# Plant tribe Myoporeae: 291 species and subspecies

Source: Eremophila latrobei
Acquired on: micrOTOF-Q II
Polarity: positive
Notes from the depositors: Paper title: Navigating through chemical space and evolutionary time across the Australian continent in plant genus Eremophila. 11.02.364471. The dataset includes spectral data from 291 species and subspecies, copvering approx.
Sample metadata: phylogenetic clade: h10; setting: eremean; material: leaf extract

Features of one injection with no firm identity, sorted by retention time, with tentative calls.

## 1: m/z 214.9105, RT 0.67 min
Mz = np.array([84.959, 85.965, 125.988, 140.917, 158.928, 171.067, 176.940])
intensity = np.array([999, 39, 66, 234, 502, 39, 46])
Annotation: Likely inorganic or metal-containing ion.

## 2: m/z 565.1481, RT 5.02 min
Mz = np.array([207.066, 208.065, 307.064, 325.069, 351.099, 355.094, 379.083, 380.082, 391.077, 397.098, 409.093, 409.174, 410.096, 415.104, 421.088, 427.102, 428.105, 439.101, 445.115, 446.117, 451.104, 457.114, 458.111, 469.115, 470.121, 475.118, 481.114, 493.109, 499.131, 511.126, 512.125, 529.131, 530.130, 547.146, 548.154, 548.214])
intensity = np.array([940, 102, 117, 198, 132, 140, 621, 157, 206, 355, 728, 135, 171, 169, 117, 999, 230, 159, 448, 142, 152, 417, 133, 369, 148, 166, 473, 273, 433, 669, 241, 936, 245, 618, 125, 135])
ann = ["C11H11O4+", "", "C11H15O10+", "C18H13O6+", "C24H15O3+", "C23H15O4+", "C14H19O12+", "", "", "C14H21O13+", "C15H21O13+", "", "", "", "C23H17O8+", "C22H19O9+", "", "C23H19O9+", "C22H21O10+", "", "", "C23H21O10+", "", "C24H21O10+", "", "C23H23O11+", "C25H21O10+", "C26H21O10+", "", "C26H23O11+", "", "C26H25O12+", "", "C26H27O13+", "", ""]
Annotation: Likely Schaftoside, O=c1cc(-c2ccc(O)cc2)oc2c(C3OCC(O)C(O)C3O)c(O)c(C3OC(CO)C(O)C(O)C3O)c(O)c12 or a close isomer (C26H28O14, [M+H]+).
Chance of each structure for C26H28O14 [M+H]+: Schaftoside, O=c1cc(-c2ccc(O)cc2)oc2c(C3OCC(O)C(O)C3O)c(O)c(C3OC(CO)C(O)C(O)C3O)c(O)c12 0.22 | Isoschaftoside, O=c1cc(-c2ccc(O)cc2)oc2c(C3OC(CO)C(O)C(O)C3O)c(O)c(C3OCC(O)C(O)C3O)c(O)c12 0.22 | O=c1c(C2OCC(O)C(O)C2O)c(-c2ccc(O)cc2)oc2cc(O)c(C3OC(CO)C(O)C(O)C3O)c(O)c12 0.05 | Apigenin 6-C-glucoside 8-C-arabinoside, O=c1cc(-c2ccc(O)cc2)oc2c(C3OC(CO)C(O)C3O)c(O)c(C3OC(CO)C(O)C(O)C3O)c(O)c12 0.05 | O=c1c(C2OCC(O)C(O)C2O)c(-c2ccc(O)cc2)oc2c(C3OC(CO)C(O)C(O)C3O)c(O)cc(O)c12 0.04 | something else 0.42

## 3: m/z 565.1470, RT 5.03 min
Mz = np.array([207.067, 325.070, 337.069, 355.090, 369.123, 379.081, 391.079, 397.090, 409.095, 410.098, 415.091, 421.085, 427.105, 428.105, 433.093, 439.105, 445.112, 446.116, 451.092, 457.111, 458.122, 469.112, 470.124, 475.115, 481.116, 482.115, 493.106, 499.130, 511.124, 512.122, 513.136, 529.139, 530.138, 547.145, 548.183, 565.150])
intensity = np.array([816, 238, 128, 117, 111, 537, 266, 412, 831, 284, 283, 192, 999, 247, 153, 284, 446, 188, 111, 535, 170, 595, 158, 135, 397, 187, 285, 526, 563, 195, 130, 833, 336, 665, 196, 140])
ann = ["C11H11O4+", "C18H13O6+", "C19H13O6+", "C12H19O12+", "", "", "", "C21H17O8+", "C15H21O13+", "", "C17H19O12+", "", "", "", "", "", "C22H21O10+", "", "C20H19O12+", "C23H21O10+", "", "C24H21O10+", "", "", "C25H21O10+", "", "", "", "C26H23O11+", "", "", "C26H25O12+", "", "C26H27O13+", "", "C26H29O14+ precursor"]
Annotation: Likely Schaftoside, O=c1cc(-c2ccc(O)cc2)oc2c(C3OCC(O)C(O)C3O)c(O)c(C3OC(CO)C(O)C(O)C3O)c(O)c12 or a close isomer (C26H28O14, [M+H]+).
Chance of each structure for C26H28O14 [M+H]+: Schaftoside, O=c1cc(-c2ccc(O)cc2)oc2c(C3OCC(O)C(O)C3O)c(O)c(C3OC(CO)C(O)C(O)C3O)c(O)c12 0.21 | Isoschaftoside, O=c1cc(-c2ccc(O)cc2)oc2c(C3OC(CO)C(O)C(O)C3O)c(O)c(C3OCC(O)C(O)C3O)c(O)c12 0.21 | O=c1c(C2OCC(O)C(O)C2O)c(-c2ccc(O)cc2)oc2cc(O)c(C3OC(CO)C(O)C(O)C3O)c(O)c12 0.05 | Apigenin 6-C-glucoside 8-C-arabinoside, O=c1cc(-c2ccc(O)cc2)oc2c(C3OC(CO)C(O)C3O)c(O)c(C3OC(CO)C(O)C(O)C3O)c(O)c12 0.05 | O=c1c(C2OCC(O)C(O)C2O)c(-c2ccc(O)cc2)oc2c(C3OC(CO)C(O)C(O)C3O)c(O)cc(O)c12 0.04 | something else 0.44

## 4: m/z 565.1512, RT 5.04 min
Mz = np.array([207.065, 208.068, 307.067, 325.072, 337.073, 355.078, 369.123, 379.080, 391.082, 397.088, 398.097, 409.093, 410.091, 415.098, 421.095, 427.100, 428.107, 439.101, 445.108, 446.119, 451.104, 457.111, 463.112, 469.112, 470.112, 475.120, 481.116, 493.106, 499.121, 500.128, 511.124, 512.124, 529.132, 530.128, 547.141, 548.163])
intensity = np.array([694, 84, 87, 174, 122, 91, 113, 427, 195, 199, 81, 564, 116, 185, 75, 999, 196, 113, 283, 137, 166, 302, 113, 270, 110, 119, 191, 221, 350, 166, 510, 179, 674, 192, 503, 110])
ann = ["C11H11O4+", "", "C11H15O10+", "C18H13O6+", "", "C19H15O7+", "", "", "", "C21H17O8+", "", "C15H21O13+", "", "C21H19O9+", "", "C22H19O9+", "", "C23H19O9+", "C22H21O10+", "", "", "C23H21O10+", "C18H23O14+", "C24H21O10+", "", "C23H23O11+", "C25H21O10+", "", "C25H23O11+", "", "C26H23O11+", "", "C26H25O12+", "", "C26H27O13+", ""]
Annotation: Likely Isoschaftoside, O=c1cc(-c2ccc(O)cc2)oc2c(C3OC(CO)C(O)C(O)C3O)c(O)c(C3OCC(O)C(O)C3O)c(O)c12 or a close isomer (C26H28O14, [M+H]+). Class: Flavonoids. This scan alone may not settle the call.
Chance of each structure for C26H28O14 [M+H]+: Isoschaftoside, O=c1cc(-c2ccc(O)cc2)oc2c(C3OC(CO)C(O)C(O)C3O)c(O)c(C3OCC(O)C(O)C3O)c(O)c12 0.25 | Schaftoside, O=c1cc(-c2ccc(O)cc2)oc2c(C3OCC(O)C(O)C3O)c(O)c(C3OC(CO)C(O)C(O)C3O)c(O)c12 0.22 | something else 0.53

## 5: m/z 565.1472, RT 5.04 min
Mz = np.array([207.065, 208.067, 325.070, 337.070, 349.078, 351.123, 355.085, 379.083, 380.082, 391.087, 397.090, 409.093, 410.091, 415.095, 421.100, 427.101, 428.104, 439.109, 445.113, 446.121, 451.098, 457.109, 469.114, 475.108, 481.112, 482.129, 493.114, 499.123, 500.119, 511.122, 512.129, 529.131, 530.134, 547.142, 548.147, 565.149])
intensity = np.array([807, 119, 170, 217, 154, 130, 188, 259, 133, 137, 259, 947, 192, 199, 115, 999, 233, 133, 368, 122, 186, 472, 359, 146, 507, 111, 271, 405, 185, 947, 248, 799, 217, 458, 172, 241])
ann = ["C11H11O4+", "", "C18H13O6+", "C19H13O6+", "C13H17O11+", "C21H19O5+", "", "C14H19O12+", "", "C15H19O12+", "C21H17O8+", "C15H21O13+", "", "", "C16H21O13+", "C22H19O9+", "", "C16H23O14+", "C22H21O10+", "", "C24H19O9+", "C23H21O10+", "C24H21O10+", "C19H23O14+", "C25H21O10+", "", "C26H21O10+", "C25H23O11+", "", "C26H23O11+", "", "C26H25O12+", "", "C26H27O13+", "", "C26H29O14+ precursor"]
Annotation: Likely Isoschaftoside, O=c1cc(-c2ccc(O)cc2)oc2c(C3OC(CO)C(O)C(O)C3O)c(O)c(C3OCC(O)C(O)C3O)c(O)c12 or a close isomer (C26H28O14, [M+H]+). Class: Flavonoids. This scan alone may not settle the call.
Chance of each structure for C26H28O14 [M+H]+: Isoschaftoside, O=c1cc(-c2ccc(O)cc2)oc2c(C3OC(CO)C(O)C(O)C3O)c(O)c(C3OCC(O)C(O)C3O)c(O)c12 0.25 | Schaftoside, O=c1cc(-c2ccc(O)cc2)oc2c(C3OCC(O)C(O)C3O)c(O)c(C3OC(CO)C(O)C(O)C3O)c(O)c12 0.22 | something else 0.53

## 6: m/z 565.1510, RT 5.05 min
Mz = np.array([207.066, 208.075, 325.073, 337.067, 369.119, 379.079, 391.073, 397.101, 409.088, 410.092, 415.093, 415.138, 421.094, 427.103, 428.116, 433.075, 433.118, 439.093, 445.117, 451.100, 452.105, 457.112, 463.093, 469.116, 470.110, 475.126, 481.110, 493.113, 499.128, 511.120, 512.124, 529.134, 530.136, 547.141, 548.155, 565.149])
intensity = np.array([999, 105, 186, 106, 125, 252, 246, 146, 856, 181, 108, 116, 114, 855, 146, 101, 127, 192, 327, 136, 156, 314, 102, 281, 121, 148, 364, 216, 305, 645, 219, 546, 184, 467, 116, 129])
ann = ["C11H11O4+", "", "", "C19H13O6+", "C17H21O9+", "", "", "C14H21O13+", "", "", "", "C22H23O8+", "", "", "", "C20H17O11+", "", "", "C22H21O10+", "C24H19O9+", "", "C23H21O10+", "", "C24H21O10+", "", "C23H23O11+", "C25H21O10+", "C26H21O10+", "C25H23O11+", "C26H23O11+", "", "C26H25O12+", "", "C26H27O13+", "", "C26H29O14+ precursor"]
Annotation: Likely Schaftoside, O=c1cc(-c2ccc(O)cc2)oc2c(C3OCC(O)C(O)C3O)c(O)c(C3OC(CO)C(O)C(O)C3O)c(O)c12 or a close isomer (C26H28O14, [M+H]+).
Chance of each structure for C26H28O14 [M+H]+: Schaftoside, O=c1cc(-c2ccc(O)cc2)oc2c(C3OCC(O)C(O)C3O)c(O)c(C3OC(CO)C(O)C(O)C3O)c(O)c12 0.21 | Isoschaftoside, O=c1cc(-c2ccc(O)cc2)oc2c(C3OC(CO)C(O)C(O)C3O)c(O)c(C3OCC(O)C(O)C3O)c(O)c12 0.21 | O=c1c(C2OCC(O)C(O)C2O)c(-c2ccc(O)cc2)oc2cc(O)c(C3OC(CO)C(O)C(O)C3O)c(O)c12 0.05 | Apigenin 6-C-glucoside 8-C-arabinoside, O=c1cc(-c2ccc(O)cc2)oc2c(C3OC(CO)C(O)C3O)c(O)c(C3OC(CO)C(O)C(O)C3O)c(O)c12 0.05 | O=c1c(C2OCC(O)C(O)C2O)c(-c2ccc(O)cc2)oc2c(C3OC(CO)C(O)C(O)C3O)c(O)cc(O)c12 0.04 | something else 0.44

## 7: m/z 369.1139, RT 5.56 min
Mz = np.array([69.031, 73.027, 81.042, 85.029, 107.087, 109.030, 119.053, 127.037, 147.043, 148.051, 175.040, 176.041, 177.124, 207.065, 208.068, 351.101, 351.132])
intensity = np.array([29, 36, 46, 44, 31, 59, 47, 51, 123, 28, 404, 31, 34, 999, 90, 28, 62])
ann = ["", "", "", "C4H5O2+", "", "C6H5O2+", "", "C6H7O3+", "C9H7O2+", "", "C10H7O3+", "", "", "C11H11O4+", "", "", ""]
Annotation: Likely formula C17H22O10 ([M+H-H2O]+, ion C17H21O9+). This scan alone may not settle the call.
Chance of each structure for C17H22O10 [M+H-H2O]+: COc1cc(C=CC(=O)OCC2OC(O)C(O)C(O)C2O)cc(OC)c1O 0.12 | Sinapoylhexoside, COc1cc(C=CC(=O)OC2OC(CO)C(O)C(O)C2O)cc(OC)c1O 0.11 | COc1cc(C=CC(=O)OCC(O)C(O)C(O)C(O)C=O)cc(OC)c1O 0.05 | something else 0.72

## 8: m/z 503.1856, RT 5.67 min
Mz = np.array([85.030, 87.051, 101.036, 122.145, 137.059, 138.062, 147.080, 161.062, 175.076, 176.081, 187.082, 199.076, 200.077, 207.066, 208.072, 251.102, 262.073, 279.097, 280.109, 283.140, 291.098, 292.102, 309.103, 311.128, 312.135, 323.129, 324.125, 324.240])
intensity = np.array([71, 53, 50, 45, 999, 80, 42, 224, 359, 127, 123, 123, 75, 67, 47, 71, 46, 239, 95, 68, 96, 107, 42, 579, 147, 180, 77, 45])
ann = ["", "", "", "", "C8H9O2+", "", "C10H11O+", "", "C11H11O2+", "", "", "C13H11O2+", "", "C11H11O4+", "", "", "", "", "", "C11H23O8+", "C19H15O3+", "", "", "C19H19O4+", "", "C20H19O4+", "", ""]
Annotation: Likely formula C26H32O11 ([M+H-H2O]+, ion C26H31O10+). This scan alone may not settle the call.
Chance of each structure for C26H32O11 [M+H-H2O]+: Dehydrodiconiferyl alcohol 4-O-beta-D-glucopyranoside, COc1cc(C2Oc3c(OC)cc(C=CCO)cc3C2CO)ccc1OC1OC(CO)C(O)C(O)C1O 0.30 | COc1cc(C2Oc3c(OC)cc(C=CCO)cc3C2COC2OC(CO)C(O)C(O)C2O)ccc1O 0.05 | COc1cc(C2Oc3c(OC)cc(C=CCOC4OC(CO)C(O)C(O)C4O)cc3C2CO)ccc1O 0.04 | COc1cc(C2Oc3c(ccc(C=CCO)c3OC)C2COC2OC(CO)C(O)C(O)C2O)ccc1O 0.04 | something else 0.57

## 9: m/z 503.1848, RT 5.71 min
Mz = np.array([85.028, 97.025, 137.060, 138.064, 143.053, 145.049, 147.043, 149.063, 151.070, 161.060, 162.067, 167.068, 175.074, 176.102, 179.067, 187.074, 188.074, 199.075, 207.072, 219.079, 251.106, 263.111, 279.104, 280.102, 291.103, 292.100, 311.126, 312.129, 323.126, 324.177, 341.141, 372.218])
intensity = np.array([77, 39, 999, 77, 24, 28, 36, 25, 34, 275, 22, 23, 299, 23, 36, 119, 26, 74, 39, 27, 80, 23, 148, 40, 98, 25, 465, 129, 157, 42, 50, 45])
ann = ["C4H5O2+", "", "C8H9O2+", "", "", "", "", "", "", "C10H9O2+", "", "", "C11H11O2+", "", "", "C12H11O2+", "", "C13H11O2+", "", "", "C17H15O2+", "", "C18H15O3+", "", "C19H15O3+", "", "C19H19O4+", "", "C20H19O4+", "", "C20H21O5+", ""]
Annotation: Likely formula C26H32O11 ([M+H-H2O]+, ion C26H31O10+). This scan alone may not settle the call.
Chance of each structure for C26H32O11 [M+H-H2O]+: Dehydrodiconiferyl alcohol 4-O-beta-D-glucopyranoside, COc1cc(C2Oc3c(OC)cc(C=CCO)cc3C2CO)ccc1OC1OC(CO)C(O)C(O)C1O 0.30 | COc1cc(C2Oc3c(OC)cc(C=CCO)cc3C2COC2OC(CO)C(O)C(O)C2O)ccc1O 0.05 | COc1cc(C2Oc3c(OC)cc(C=CCOC4OC(CO)C(O)C(O)C4O)cc3C2CO)ccc1O 0.04 | COc1cc(C2Oc3c(ccc(C=CCO)c3OC)C2COC2OC(CO)C(O)C(O)C2O)ccc1O 0.04 | something else 0.57

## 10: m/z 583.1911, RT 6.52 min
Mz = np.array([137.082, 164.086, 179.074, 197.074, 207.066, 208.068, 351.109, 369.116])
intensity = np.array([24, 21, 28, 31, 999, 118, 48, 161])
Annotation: Ion formula probably C27H33O14+. What was isolated is the M+2 isotope of that ion.

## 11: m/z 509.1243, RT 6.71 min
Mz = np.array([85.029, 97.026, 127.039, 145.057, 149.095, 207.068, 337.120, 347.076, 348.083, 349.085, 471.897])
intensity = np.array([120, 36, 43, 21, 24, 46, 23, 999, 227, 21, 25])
ann = ["C4H5O2+", "", "C6H7O3+", "", "", "", "", "C17H15O8+", "", "", ""]
Annotation: Likely formula C23H24O13 ([M+H]+, ion C23H25O13+). Class: Flavonoids. This scan alone may not settle the call.

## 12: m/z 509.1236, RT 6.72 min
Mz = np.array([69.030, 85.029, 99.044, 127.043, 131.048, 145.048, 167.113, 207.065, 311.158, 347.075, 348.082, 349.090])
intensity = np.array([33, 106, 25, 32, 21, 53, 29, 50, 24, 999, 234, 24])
ann = ["", "C4H5O2+", "", "", "", "C6H9O4+", "", "C11H11O4+", "", "C17H15O8+", "", ""]
Annotation: Likely formula C23H24O13 ([M+H]+, ion C23H25O13+). Class: Flavonoids. This scan alone may not settle the call.

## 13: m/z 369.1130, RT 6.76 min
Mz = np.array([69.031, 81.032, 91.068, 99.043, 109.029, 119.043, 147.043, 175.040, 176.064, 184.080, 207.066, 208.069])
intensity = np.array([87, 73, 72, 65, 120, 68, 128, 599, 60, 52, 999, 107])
ann = ["", "C5H5O+", "", "C5H7O2+", "C6H5O2+", "", "C9H7O2+", "C10H7O3+", "", "", "C11H11O4+", ""]
Annotation: Likely formula C17H22O10 ([M+H-H2O]+, ion C17H21O9+). This scan alone may not settle the call.
Chance of each structure for C17H22O10 [M+H-H2O]+: COc1cc(C=CC(=O)OCC2OC(O)C(O)C(O)C2O)cc(OC)c1O 0.12 | Sinapoylhexoside, COc1cc(C=CC(=O)OC2OC(CO)C(O)C(O)C2O)cc(OC)c1O 0.11 | COc1cc(C=CC(=O)OCC(O)C(O)C(O)C(O)C=O)cc(OC)c1O 0.05 | something else 0.72

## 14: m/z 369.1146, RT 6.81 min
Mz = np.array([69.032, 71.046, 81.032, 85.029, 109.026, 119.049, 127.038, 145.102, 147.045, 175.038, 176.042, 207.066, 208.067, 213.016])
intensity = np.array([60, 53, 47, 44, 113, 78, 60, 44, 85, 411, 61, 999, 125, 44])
ann = ["C4H5O+", "", "C5H5O+", "C4H5O2+", "", "C8H7O+", "C6H7O3+", "C11H13+", "C9H7O2+", "C10H7O3+", "", "C11H11O4+", "", ""]
Annotation: Likely formula C17H22O10 ([M+H-H2O]+, ion C17H21O9+). This scan alone may not settle the call.
Chance of each structure for C17H22O10 [M+H-H2O]+: COc1cc(C=CC(=O)OCC2OC(O)C(O)C(O)C2O)cc(OC)c1O 0.13 | Sinapoylhexoside, COc1cc(C=CC(=O)OC2OC(CO)C(O)C(O)C2O)cc(OC)c1O 0.13 | COc1cc(C=CC(=O)OCC(O)C(O)C(O)C(O)C=O)cc(OC)c1O 0.05 | something else 0.69

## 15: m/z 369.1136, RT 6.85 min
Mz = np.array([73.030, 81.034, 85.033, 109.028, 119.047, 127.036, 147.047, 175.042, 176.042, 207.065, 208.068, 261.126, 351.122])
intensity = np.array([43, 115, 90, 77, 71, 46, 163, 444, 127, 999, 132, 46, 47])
ann = ["C3H5O2+", "C5H5O+", "", "C6H5O2+", "C8H7O+", "", "", "", "", "C11H11O4+", "", "", ""]
Annotation: Likely formula C17H22O10 ([M+H-H2O]+, ion C17H21O9+). Class: Cinnamic acids and derivatives. This scan alone may not settle the call.
Chance of each structure for C17H22O10 [M+H-H2O]+: COc1cc(C=CC(=O)OCC2OC(O)C(O)C(O)C2O)cc(OC)c1O 0.13 | Sinapoylhexoside, COc1cc(C=CC(=O)OC2OC(CO)C(O)C(O)C2O)cc(OC)c1O 0.13 | COc1cc(C=CC(=O)OCC(O)C(O)C(O)C(O)C=O)cc(OC)c1O 0.05 | something else 0.69
